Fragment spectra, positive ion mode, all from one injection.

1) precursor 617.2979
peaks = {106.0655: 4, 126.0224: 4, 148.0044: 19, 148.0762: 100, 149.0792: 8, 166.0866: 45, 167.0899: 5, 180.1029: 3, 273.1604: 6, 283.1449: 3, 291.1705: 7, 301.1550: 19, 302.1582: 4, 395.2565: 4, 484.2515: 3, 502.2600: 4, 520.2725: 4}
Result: C34H41N4O7+; most likely C34H40N4O7 as [M+H]+. No structure assigned. This scan alone may not settle the call. Confidence 0.82. Elutes at 253 s.
Annotated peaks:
148.0762: C9H10NO+
166.0866: C9H12NO2+
273.1604: C16H21N2O2+
291.1705: C16H23N2O3+
301.1550: C17H21N2O3+

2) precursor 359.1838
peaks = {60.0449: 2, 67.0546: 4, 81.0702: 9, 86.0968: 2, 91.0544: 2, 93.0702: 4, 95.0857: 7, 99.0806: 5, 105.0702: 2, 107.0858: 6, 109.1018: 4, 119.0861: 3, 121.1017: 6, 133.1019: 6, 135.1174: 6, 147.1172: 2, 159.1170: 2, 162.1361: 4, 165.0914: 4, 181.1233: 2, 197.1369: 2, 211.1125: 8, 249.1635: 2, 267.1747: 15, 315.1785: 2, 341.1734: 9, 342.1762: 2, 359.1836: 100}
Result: Losses from the precursor: H2O to 341.1734. By mass alone: 159.1170 C12H15+, 147.1172 C11H15+, 135.1174 C10H15+, 133.1019 C10H13+, 121.1017 C9H13+, 119.0861 C9H11+, 109.1018 C8H13+, 107.0858 C8H11+, 105.0702 C8H9+, 99.0806 C6H11O+, 95.0857 C7H11+, 93.0702 C7H9+, 91.0544 C7H7+, 86.0968 C5H12N+, 81.0702 C6H9+, 67.0546 C5H7+, 60.0449 C2H6NO+. No confident formula. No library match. Elutes at 257 s.

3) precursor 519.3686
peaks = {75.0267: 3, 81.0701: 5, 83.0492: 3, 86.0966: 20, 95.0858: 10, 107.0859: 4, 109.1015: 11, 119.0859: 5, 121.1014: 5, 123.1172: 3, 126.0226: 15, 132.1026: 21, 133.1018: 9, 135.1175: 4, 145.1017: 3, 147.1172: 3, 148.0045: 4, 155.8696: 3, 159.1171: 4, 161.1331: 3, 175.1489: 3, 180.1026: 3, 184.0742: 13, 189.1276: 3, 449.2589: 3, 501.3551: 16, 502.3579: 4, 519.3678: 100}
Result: By mass alone: 161.1331 C12H17+, 159.1171 C12H15+, 147.1172 C11H15+, 145.1017 C11H13+, 135.1175 C10H15+, 133.1018 C10H13+, 132.1026 C6H14NO2+, 123.1172 C9H15+, 121.1014 C9H13+, 119.0859 C9H11+, 109.1015 C8H13+, 107.0859 C8H11+, 95.0858 C7H11+, 86.0966 C5H12N+, 83.0492 C5H7O+, 81.0701 C6H9+. No confident formula. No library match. Elutes at 267 s.

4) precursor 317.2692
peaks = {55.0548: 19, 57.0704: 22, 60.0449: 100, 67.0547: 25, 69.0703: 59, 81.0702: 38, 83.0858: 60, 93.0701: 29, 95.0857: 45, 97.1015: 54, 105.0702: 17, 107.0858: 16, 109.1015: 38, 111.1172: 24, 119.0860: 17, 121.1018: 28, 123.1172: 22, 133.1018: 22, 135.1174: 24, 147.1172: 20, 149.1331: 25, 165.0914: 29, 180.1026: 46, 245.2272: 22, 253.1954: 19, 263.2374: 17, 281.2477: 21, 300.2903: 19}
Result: Ion formula C18H37O4+; adduct and structure open. Likely class: Fatty Acyls. Confidence 1.00. Elutes at 268 s.
Annotated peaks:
55.0548: C4H7+
57.0704: C4H9+
67.0547: C5H7+
69.0703: C5H9+
81.0702: C6H9+
83.0858: C6H11+
93.0701: C7H9+
95.0857: C7H11+
97.1015: C7H13+
105.0702: C8H9+
107.0858: C8H11+
109.1015: C8H13+
111.1172: C8H15+
119.0860: C9H11+
121.1018: C9H13+
123.1172: C9H15+
133.1018: C10H13+
135.1174: C10H15+
147.1172: C11H15+
149.1331: C11H17+
245.2272: C18H29+ (H8O4 lost)
263.2374: C18H31O+ (3 H2O lost)
281.2477: C18H33O2+ (2 H2O lost)

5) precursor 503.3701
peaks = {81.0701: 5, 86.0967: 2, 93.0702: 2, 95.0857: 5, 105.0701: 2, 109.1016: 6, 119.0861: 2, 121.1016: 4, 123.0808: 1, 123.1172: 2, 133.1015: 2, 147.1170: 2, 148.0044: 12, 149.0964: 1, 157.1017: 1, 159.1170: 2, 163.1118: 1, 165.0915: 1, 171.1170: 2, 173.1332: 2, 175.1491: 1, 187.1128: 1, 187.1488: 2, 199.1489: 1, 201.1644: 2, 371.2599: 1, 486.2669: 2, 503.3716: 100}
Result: By mass alone: 173.1332 C13H17+, 171.1170 C13H15+, 159.1170 C12H15+, 157.1017 C12H13+, 149.0964 C10H13O+, 147.1170 C11H15+, 133.1015 C10H13+, 123.1172 C9H15+, 123.0808 C8H11O+, 121.1016 C9H13+, 119.0861 C9H11+, 109.1016 C8H13+, 105.0701 C8H9+, 95.0857 C7H11+, 93.0702 C7H9+, 86.0967 C5H12N+, 81.0701 C6H9+. No confident formula. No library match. Elutes at 269 s.

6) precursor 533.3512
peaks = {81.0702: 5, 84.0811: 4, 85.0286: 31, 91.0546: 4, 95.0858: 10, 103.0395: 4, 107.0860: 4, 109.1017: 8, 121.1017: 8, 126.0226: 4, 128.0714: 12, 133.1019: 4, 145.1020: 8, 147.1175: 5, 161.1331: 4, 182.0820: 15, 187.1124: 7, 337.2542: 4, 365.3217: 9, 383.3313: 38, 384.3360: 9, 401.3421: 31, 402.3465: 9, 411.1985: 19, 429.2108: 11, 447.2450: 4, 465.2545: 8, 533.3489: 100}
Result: By mass alone: 161.1331 C12H17+, 147.1175 C11H15+, 145.1020 C11H13+, 133.1019 C10H13+, 128.0714 C6H10NO2+, 121.1017 C9H13+, 109.1017 C8H13+, 107.0860 C8H11+, 103.0395 C4H7O3+, 95.0858 C7H11+, 91.0546 C7H7+, 85.0286 C4H5O2+, 84.0811 C5H10N+, 81.0702 C6H9+. No confident formula. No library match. Elutes at 270 s.

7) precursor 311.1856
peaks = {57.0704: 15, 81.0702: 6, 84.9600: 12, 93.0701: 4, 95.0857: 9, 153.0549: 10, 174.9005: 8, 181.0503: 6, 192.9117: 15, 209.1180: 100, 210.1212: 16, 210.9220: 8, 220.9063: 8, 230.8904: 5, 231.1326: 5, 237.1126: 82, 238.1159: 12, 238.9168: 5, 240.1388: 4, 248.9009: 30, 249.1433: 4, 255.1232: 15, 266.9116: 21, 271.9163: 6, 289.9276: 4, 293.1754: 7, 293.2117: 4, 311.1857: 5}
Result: C17H27O5+; most likely C17H26O5 as [M+H]+. No structure assigned. This scan alone may not settle the call. Confidence 0.83. Elutes at 273 s.
Annotated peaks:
57.0704: C4H9+
81.0702: C6H9+
93.0701: C7H9+
95.0857: C7H11+
153.0549: C8H9O3+
181.0503: C9H9O4+
209.1180: C12H17O3+
237.1126: C13H17O4+ (C4H10O lost)
255.1232: C13H19O5+ (C4H8 lost)
293.1754: C17H25O4+ (H2O lost)
311.1857: C17H27O5+ precursor

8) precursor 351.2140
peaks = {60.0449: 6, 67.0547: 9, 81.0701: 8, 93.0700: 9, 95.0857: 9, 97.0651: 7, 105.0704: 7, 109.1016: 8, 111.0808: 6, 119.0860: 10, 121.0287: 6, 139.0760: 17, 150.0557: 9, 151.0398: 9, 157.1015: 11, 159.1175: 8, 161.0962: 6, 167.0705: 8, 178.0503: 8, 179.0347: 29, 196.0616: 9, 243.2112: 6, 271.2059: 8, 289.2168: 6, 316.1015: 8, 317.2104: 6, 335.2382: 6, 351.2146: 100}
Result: Tentative composition C18H32NaO5+. This scan alone may not settle the call. Confidence 0.67. Elutes at 274 s.
Annotated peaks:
67.0547: C5H7+
81.0701: C6H9+
93.0700: C7H9+
95.0857: C7H11+
97.0651: C6H9O+
105.0704: C8H9+
109.1016: C8H13+
111.0808: C7H11O+
119.0860: C9H11+
121.0287: C7H5O2+
139.0760: C8H11O2+
151.0398: C8H7O3+
157.1015: C12H13+
159.1175: C12H15+
161.0962: C11H13O+
167.0705: C9H11O3+
351.2146: C18H32NaO5+ precursor

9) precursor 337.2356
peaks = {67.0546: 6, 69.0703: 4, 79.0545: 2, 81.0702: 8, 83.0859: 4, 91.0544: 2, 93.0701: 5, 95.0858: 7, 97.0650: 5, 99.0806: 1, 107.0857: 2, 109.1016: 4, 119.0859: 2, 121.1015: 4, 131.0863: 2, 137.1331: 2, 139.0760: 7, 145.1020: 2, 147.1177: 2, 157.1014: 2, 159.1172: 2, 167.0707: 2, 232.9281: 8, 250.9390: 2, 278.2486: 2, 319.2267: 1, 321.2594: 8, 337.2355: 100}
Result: C18H34NaO4+; most likely C18H34O4 as [M+Na]+. No structure assigned. Another ion of the same compound would help confirm this. Confidence 0.91. Elutes at 277 s.
Annotated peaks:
67.0546: C5H7+
69.0703: C5H9+
79.0545: C6H7+
81.0702: C6H9+
83.0859: C6H11+
91.0544: C7H7+
93.0701: C7H9+
95.0858: C7H11+
97.0650: C6H9O+
99.0806: C6H11O+
107.0857: C8H11+
109.1016: C8H13+
119.0859: C9H11+
121.1015: C9H13+
131.0863: C10H11+
137.1331: C10H17+
139.0760: C8H11O2+
145.1020: C11H13+
147.1177: C11H15+
157.1014: C12H13+
159.1172: C12H15+
319.2267: C18H32NaO3+ (H2O lost)
337.2355: C18H34NaO4+ precursor

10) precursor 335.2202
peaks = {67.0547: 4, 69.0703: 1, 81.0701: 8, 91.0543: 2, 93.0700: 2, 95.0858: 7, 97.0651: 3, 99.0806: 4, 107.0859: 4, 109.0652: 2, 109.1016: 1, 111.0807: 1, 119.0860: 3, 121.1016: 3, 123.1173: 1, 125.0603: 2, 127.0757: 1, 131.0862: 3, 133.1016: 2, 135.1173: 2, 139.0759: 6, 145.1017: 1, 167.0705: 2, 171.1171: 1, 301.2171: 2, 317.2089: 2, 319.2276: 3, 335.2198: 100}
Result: C18H32NaO4+; most likely C18H32O4 as [M+Na]+. No structure assigned. This scan alone may not settle the call. Confidence 0.78. Elutes at 279 s.
Annotated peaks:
67.0547: C5H7+
69.0703: C5H9+
81.0701: C6H9+
91.0543: C7H7+
93.0700: C7H9+
95.0858: C7H11+
97.0651: C6H9O+
99.0806: C6H11O+
107.0859: C8H11+
109.0652: C7H9O+
109.1016: C8H13+
111.0807: C7H11O+
119.0860: C9H11+
121.1016: C9H13+
123.1173: C9H15+
125.0603: C7H9O2+
127.0757: C7H11O2+
131.0862: C10H11+
133.1016: C10H13+
135.1173: C10H15+
139.0759: C8H11O2+
145.1017: C11H13+
167.0705: C9H11O3+
171.1171: C13H15+
317.2089: C18H30NaO3+ (H2O lost)
335.2198: C18H32NaO4+ precursor

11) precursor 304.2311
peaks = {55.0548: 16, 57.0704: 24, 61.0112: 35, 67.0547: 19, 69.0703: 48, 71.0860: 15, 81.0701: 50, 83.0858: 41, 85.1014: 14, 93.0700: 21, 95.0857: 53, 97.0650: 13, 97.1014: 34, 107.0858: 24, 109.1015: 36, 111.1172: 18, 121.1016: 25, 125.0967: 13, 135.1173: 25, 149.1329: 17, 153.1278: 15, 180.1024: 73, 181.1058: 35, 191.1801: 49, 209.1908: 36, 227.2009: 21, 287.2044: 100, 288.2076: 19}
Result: Tentative composition C16H34NO2S+. This scan alone may not settle the call. Confidence 0.90. Elutes at 286 s.
Annotated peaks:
55.0548: C4H7+
57.0704: C4H9+
61.0112: C2H5S+
67.0547: C5H7+
69.0703: C5H9+
71.0860: C5H11+
81.0701: C6H9+
83.0858: C6H11+
85.1014: C6H13+
93.0700: C7H9+
95.0857: C7H11+
97.0650: C6H9O+
97.1014: C7H13+
107.0858: C8H11+
109.1015: C8H13+
111.1172: C8H15+
121.1016: C9H13+
125.0967: C8H13O+
135.1173: C10H15+
149.1329: C11H17+
153.1278: C10H17O+
191.1801: C14H23+
209.1908: C14H25O+ (C2H9NOS lost)
227.2009: C14H27O2+ (C2H7NS lost)
287.2044: C16H31O2S+ (NH3 lost)

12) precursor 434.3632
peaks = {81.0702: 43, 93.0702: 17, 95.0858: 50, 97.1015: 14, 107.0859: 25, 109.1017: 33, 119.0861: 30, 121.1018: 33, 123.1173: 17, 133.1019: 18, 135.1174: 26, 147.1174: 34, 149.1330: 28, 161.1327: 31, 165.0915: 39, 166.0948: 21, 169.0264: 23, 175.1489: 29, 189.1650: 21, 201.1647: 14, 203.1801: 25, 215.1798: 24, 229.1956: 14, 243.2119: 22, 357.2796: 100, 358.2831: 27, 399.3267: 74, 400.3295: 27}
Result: C27H48NO3+; most likely C27H44O3 as [M+NH4]+. No structure assigned. Likely class: Steroids and steroid derivatives. Confidence 0.74. Elutes at 294 s.
Annotated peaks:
81.0702: C6H9+
93.0702: C7H9+
95.0858: C7H11+
97.1015: C7H13+
107.0859: C8H11+
109.1017: C8H13+
119.0861: C9H11+
121.1018: C9H13+
123.1173: C9H15+
133.1019: C10H13+
135.1174: C10H15+
147.1174: C11H15+
149.1330: C11H17+
161.1327: C12H17+
165.0915: C10H13O2+
175.1489: C13H19+
189.1650: C14H21+
201.1647: C15H21+
203.1801: C15H23+
215.1798: C16H23+
229.1956: C17H25+
243.2119: C18H27+
357.2796: C24H37O2+ (C3H11NO lost)
399.3267: C27H43O2+ (H2O + NH3 lost)

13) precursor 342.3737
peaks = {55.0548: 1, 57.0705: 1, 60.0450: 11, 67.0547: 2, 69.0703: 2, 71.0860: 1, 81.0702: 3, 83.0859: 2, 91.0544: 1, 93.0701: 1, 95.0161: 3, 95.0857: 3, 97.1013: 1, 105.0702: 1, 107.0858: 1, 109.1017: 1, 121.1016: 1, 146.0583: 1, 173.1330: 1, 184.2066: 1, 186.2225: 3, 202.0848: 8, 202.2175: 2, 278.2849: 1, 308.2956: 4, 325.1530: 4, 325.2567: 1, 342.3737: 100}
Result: C22H48NO+; most likely C22H48NO as [M]+. No structure assigned. Confidence 0.79. Elutes at 294 s.
Chance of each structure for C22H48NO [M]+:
0.19 CCCCCCCCCC[N+](C)(C)CCCCCCCCCCO (in silico)
0.81 none of these
Annotated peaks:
55.0548: C4H7+
57.0705: C4H9+
60.0450: C2H6NO+
67.0547: C5H7+
69.0703: C5H9+
71.0860: C5H11+
81.0702: C6H9+
83.0859: C6H11+
95.0857: C7H11+
97.1013: C7H13+
109.1017: C8H13+
184.2066: C12H26N+
186.2225: C12H28N+
202.2175: C12H28NO+
342.3737: C22H48NO+ precursor

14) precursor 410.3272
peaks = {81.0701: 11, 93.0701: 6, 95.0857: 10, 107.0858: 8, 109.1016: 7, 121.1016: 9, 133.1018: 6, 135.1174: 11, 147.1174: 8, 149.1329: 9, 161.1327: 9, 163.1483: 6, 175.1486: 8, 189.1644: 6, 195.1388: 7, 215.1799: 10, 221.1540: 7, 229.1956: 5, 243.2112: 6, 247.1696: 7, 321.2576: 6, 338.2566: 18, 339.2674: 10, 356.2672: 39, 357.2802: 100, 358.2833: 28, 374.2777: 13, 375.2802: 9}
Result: Likely Deoxycholic acid, CC(CCC(=O)O)C1CCC2C3CCC4CC(O)CCC4(C)C3CC(O)C12C or a close isomer (C24H40O4, [M+NH4]+). Likely class: Steroids and steroid derivatives. Confidence 0.83. Elutes at 296 s.
Chance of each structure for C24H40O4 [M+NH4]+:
0.20 Deoxycholic acid, CC(CCC(=O)O)C1CCC2C3CCC4CC(O)CCC4(C)C3CC(O)C12C
0.08 Hyodeoxycholic acid, CC(CCC(=O)O)C1CCC2C3CC(O)C4CC(O)CCC4(C)C3CCC12C
0.08 ChenoDeoxyCholic acid, CC(CCC(=O)O)C1CCC2C3C(O)CC4CC(O)CCC4(C)C3CCC12C
0.04 CC(CCC(=O)O)C1CCC2C3CCC4CC(O)CCC4(C)C3C(O)CC12C
0.04 11beta,12beta-Dihydroxy-5beta-cholan-24-oic Acid, CC(CCC(=O)O)C1CCC2C3CCC4CCCCC4(C)C3C(O)C(O)C12C
0.56 none of these
Annotated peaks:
81.0701: C6H9+
93.0701: C7H9+
95.0857: C7H11+
107.0858: C8H11+
109.1016: C8H13+
121.1016: C9H13+
133.1018: C10H13+
135.1174: C10H15+
147.1174: C11H15+
149.1329: C11H17+
161.1327: C12H17+
163.1483: C12H19+
175.1486: C13H19+
189.1644: C14H21+
195.1388: C12H19O2+
215.1799: C16H23+
221.1540: C14H21O2+
321.2576: C24H33+ (H11NO4 lost)
357.2802: C24H37O2+ (2 H2O + NH3 lost)

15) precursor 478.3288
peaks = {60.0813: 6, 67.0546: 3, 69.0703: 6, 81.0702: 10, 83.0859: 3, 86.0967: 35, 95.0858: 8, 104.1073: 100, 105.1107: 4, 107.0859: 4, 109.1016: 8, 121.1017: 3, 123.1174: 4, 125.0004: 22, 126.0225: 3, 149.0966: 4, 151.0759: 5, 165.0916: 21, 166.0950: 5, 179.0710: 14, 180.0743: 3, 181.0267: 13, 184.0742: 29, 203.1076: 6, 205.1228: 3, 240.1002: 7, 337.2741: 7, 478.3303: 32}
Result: C24H49NO6P+; most likely C24H48NO6P as [M+H]+. No structure assigned. Likely class: Glycerophospholipids. Confidence 0.90. Elutes at 302 s.
Annotated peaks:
60.0813: C3H10N+
69.0703: C5H9+
81.0702: C6H9+
86.0967: C5H12N+
95.0858: C7H11+
104.1073: C5H14NO+
109.1016: C8H13+
125.0004: C2H6O4P+
151.0759: C9H11O2+
165.0916: C10H13O2+
179.0710: C10H11O3+
181.0267: C5H10O5P+
184.0742: C5H15NO4P+
203.1076: C13H15O2+
240.1002: C8H19NO5P+
337.2741: C21H37O3+
478.3303: C24H49NO6P+ precursor

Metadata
Organism: Mus musculus
Instrument: Q-Exactive
Study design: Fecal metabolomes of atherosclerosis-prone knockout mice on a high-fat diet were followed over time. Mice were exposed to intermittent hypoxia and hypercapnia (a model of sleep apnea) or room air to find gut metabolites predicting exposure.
Material: feces
Dataset: assorted dataset
